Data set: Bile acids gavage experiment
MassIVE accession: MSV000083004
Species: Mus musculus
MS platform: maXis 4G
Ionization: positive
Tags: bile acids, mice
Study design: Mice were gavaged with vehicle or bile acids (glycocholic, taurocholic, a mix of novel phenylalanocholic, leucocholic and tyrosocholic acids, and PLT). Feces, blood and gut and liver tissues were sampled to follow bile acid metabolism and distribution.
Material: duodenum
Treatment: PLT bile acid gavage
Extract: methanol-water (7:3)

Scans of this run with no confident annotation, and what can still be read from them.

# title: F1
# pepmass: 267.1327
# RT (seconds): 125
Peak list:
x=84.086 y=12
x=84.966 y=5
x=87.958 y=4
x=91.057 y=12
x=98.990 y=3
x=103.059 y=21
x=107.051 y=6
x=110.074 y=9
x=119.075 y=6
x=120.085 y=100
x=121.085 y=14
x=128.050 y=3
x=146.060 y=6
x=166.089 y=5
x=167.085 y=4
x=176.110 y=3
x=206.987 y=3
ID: Ion formula probably C13H19N2O4+. A better scan would help confirm this. Some main peaks are unassigned, so the spectrum may be mixed.

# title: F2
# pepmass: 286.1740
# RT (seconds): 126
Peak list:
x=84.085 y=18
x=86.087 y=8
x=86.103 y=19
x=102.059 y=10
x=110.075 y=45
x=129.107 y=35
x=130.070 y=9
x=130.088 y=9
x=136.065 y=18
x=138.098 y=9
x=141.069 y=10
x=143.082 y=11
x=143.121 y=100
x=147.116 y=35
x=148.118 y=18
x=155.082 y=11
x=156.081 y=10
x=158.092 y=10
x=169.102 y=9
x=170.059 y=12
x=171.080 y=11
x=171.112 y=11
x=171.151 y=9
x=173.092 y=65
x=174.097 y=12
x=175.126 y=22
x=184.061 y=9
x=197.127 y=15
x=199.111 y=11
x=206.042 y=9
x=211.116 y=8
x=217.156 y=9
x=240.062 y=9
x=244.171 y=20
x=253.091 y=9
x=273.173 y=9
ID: Ion C13H24N3O4+, likely [M+H]+ of C13H23N3O4; structure open. Some main peaks are unassigned, so the spectrum may be mixed.

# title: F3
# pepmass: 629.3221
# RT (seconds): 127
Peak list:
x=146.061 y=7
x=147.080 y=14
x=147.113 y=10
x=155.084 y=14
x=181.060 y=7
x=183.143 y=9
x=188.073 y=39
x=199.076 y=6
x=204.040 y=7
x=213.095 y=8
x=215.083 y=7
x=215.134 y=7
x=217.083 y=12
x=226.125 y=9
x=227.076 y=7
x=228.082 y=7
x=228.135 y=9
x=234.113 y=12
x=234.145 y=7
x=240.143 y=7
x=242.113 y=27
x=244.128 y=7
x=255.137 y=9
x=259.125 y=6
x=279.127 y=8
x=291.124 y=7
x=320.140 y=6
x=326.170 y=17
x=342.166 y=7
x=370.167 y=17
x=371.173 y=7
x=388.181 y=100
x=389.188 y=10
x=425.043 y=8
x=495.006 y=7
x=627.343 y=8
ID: Ion C26H45N8O10+, likely [M+H]+ of C26H44N8O10; structure open. A better scan would help confirm this. Estimated probability 0.71.
Assigned peaks: 342.166 C15H24N3O6+ | 320.140 C19H18N3O2+ | 259.125 C6H19N4O7+ | 242.113 C10H16N3O4+ | 234.145 C9H20N3O4+ | 234.113 C13H16NO3+ | 228.135 C10H18N3O3+ | 228.082 C5H14N3O7+ | 227.076 C7H15O8+ | 204.040 C9H6N3O3+ | 199.076 C13H11O2+ | 181.060 C8H9N2O3+ | 147.113 C6H15N2O2+ | 147.080 C10H11O+ | 146.061 C9H8NO+

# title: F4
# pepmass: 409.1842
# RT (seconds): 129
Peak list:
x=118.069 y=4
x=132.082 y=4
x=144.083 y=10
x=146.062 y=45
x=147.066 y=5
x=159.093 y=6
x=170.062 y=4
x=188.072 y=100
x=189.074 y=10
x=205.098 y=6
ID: Ion C22H25N4O4+, likely [M+H]+ of C22H24N4O4; structure open. A better scan would help confirm this. Estimated probability 0.88.
Assigned peaks: 205.098 C11H13N2O2+ | 188.072 C11H10NO2+ | 132.082 C9H10N+

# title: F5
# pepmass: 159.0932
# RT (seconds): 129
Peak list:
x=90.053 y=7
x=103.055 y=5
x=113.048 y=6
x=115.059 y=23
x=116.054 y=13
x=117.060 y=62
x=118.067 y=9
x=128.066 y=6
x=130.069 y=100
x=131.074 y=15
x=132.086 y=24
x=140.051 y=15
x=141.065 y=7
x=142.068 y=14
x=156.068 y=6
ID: Mass differences fit NH3 to 142.068. Small ions: 103.055 C8H7+. Formula: undetermined. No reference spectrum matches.

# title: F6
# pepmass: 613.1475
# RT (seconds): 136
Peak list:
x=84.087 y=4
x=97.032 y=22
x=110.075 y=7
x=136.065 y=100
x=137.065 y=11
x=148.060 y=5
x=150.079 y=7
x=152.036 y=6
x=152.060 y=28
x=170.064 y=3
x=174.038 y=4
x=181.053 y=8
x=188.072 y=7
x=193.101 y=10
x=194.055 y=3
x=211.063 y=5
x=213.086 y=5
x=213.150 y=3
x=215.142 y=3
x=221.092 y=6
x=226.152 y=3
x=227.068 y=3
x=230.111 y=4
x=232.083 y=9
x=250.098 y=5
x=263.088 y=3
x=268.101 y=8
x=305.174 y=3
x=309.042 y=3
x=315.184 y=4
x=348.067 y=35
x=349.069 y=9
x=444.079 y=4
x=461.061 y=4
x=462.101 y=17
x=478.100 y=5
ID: Ion C20H26N10O11P+, likely [M+H]+ of C20H25N10O11P; structure open. Likely class: Purine nucleotides. Estimated probability 0.89.
Possible structures for C20H25N10O11P [M+H]+ (probability): Nc1nc2c(ncn2C2OC(CO)C(OP(=O)(O)OCC3OC(n4cnc5c(N)ncnc54)C(O)C3O)C2O)c(=O)[nH]1: 0.14 | Nc1nc2c(ncn2C2OC(CO)C(O)C2OP(=O)(O)OCC2OC(n3cnc4c(N)ncnc43)C(O)C2O)c(=O)[nH]1: 0.10 | Nc1nc2c(ncn2C2OC(COP(=O)(O)OC3C(CO)OC(n4cnc5c(N)ncnc54)C3O)C(O)C2O)c(=O)[nH]1: 0.08 | other: 0.68
Assigned peaks: 478.100 C16H17N9O7P+ (loss of C4H9NO4) | 250.098 C15H12N3O+ | 232.083 C10H10N5O2+ | 148.060 C5H10NO4+

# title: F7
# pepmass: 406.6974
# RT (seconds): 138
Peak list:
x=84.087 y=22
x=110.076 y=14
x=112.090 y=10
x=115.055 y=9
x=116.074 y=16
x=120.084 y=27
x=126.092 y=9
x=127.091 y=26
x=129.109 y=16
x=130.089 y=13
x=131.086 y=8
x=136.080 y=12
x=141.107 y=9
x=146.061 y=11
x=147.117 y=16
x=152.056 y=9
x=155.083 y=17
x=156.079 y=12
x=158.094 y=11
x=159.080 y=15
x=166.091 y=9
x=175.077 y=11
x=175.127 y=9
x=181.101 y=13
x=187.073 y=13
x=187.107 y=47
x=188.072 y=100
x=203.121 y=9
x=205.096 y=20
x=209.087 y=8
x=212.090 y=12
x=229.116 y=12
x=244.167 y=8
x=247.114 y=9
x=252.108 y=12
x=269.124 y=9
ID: Small ions: 147.117 C11H15+, 131.086 C10H11+, 126.092 C7H12NO+. Formula: undetermined. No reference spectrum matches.

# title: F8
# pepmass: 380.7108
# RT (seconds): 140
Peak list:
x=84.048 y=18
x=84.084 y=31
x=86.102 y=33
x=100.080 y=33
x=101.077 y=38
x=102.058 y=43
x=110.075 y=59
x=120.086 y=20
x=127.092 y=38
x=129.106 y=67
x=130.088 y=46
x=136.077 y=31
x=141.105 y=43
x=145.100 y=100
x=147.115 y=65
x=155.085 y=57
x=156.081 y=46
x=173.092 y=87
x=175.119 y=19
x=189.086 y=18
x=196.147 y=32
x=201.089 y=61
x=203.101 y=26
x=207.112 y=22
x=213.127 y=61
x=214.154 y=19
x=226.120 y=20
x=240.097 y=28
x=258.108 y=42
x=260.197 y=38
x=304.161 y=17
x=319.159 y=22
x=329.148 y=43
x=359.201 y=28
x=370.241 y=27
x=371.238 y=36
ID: Small ions: 173.092 C7H13N2O3+, 156.081 C11H10N+. Formula: undetermined. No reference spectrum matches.

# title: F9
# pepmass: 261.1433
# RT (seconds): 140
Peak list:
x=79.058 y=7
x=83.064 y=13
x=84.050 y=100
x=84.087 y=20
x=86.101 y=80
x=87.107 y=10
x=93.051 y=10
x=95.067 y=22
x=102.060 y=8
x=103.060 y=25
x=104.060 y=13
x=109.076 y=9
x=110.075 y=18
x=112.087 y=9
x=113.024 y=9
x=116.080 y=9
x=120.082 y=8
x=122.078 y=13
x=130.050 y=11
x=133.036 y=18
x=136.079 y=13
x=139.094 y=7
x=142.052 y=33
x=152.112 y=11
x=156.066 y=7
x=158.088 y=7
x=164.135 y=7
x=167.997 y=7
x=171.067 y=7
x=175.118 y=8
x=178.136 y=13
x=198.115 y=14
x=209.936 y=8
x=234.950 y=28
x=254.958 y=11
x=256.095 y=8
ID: Ion formula probably C11H21N2O5+. A better scan would help confirm this. Some main peaks are unassigned, so the spectrum may be mixed.

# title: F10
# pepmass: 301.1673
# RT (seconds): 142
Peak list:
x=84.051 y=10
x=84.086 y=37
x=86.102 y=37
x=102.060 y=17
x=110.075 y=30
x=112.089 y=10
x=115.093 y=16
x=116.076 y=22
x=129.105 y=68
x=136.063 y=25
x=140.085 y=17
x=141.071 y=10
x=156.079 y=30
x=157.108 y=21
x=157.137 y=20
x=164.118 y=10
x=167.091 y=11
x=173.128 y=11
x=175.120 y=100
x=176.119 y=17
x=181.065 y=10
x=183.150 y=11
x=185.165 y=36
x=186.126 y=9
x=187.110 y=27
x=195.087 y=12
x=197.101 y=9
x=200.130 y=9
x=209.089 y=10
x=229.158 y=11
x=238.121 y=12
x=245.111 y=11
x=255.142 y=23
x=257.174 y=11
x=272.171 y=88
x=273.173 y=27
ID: Small ions: 164.118 C9H14N3+, 157.108 C6H13N4O+, 141.071 C11H9+. Formula: undetermined. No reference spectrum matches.

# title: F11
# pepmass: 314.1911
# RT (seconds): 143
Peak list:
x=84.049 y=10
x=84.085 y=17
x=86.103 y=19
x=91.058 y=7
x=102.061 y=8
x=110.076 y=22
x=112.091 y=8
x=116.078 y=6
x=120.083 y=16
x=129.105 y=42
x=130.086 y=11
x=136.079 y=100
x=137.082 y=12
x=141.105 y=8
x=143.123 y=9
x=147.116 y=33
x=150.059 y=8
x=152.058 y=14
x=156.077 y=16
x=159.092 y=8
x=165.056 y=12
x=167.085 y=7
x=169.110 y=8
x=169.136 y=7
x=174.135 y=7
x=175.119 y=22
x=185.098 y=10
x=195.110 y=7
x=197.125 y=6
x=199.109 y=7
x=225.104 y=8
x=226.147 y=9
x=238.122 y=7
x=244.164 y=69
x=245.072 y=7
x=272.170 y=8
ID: Small ions: 174.135 C6H16N5O+, 130.086 C6H12NO2+. Formula: undetermined. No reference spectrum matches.

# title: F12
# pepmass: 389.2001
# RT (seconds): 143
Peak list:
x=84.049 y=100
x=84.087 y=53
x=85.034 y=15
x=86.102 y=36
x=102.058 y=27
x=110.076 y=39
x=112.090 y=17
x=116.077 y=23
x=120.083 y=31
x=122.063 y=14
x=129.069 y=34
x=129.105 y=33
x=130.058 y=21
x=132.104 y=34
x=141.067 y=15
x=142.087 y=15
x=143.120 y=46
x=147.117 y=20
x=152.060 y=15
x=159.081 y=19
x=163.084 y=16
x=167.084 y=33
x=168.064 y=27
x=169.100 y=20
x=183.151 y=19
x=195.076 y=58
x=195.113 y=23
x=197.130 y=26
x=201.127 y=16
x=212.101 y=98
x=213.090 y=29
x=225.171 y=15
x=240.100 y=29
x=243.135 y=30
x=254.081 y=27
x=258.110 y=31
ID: Ion formula probably C16H29N4O7+. A better scan would help confirm this.

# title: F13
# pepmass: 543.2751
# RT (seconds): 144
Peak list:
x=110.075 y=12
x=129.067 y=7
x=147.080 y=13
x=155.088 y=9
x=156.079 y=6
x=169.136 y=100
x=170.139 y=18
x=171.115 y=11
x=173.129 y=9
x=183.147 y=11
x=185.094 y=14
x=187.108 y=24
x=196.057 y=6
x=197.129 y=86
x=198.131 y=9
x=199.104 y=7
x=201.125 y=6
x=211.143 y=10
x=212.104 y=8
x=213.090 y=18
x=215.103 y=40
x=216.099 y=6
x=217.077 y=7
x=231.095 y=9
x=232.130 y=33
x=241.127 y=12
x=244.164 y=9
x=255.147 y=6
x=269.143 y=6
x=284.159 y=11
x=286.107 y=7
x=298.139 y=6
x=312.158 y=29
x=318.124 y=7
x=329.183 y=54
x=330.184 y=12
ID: Ion C23H39N6O9+, likely [M+H]+ of C23H38N6O9; structure open. Likely class: Polypeptides. Estimated probability 0.94.
Possible structures for C23H38N6O9 [M+H]+ (probability): CC(C)C(N)C(=O)NC(CC(=O)O)C(=O)N1CCCC1C(=O)NC(C(=O)NC(CC(N)=O)C(=O)O)C(C)C (in silico): 0.10 | other: 0.90
Assigned peaks: 312.158 C16H24O6+• | 286.107 C16H16NO4+ | 232.130 C9H18N3O4+ | 216.099 C8H14N3O4+ | 213.090 C12H11N3O+• | 199.104 C4H15N4O5+ | 197.129 C10H17N2O2+ | 196.057 C4H10N3O6+ | 187.108 C8H15N2O3+ | 173.129 C8H17N2O2+ | 147.080 C10H11O+

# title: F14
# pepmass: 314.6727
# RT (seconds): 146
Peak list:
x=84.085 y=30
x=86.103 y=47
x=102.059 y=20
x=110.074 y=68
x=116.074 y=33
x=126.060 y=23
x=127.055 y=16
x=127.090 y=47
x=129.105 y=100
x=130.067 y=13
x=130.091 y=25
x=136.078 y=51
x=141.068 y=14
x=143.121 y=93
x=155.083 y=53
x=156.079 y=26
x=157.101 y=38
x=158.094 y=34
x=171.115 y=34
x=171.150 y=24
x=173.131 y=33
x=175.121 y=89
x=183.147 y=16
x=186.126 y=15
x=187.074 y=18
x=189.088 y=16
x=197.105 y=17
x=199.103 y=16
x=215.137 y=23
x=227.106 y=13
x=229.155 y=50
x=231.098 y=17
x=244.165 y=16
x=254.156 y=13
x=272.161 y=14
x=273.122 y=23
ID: Formula: undetermined. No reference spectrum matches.

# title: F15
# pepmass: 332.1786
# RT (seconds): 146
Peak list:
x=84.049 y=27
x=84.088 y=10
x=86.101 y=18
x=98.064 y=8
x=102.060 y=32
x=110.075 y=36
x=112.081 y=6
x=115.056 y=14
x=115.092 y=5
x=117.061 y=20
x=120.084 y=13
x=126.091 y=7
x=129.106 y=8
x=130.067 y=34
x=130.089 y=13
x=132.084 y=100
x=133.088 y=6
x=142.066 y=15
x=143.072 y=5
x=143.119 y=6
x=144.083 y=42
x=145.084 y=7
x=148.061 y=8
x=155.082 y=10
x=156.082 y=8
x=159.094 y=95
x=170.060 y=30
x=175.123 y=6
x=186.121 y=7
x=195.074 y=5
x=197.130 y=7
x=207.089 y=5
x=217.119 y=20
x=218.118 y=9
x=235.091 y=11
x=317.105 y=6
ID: Ion formula probably C14H26N3O6+. A better scan would help confirm this. Some main peaks are unassigned, so the spectrum may be mixed.
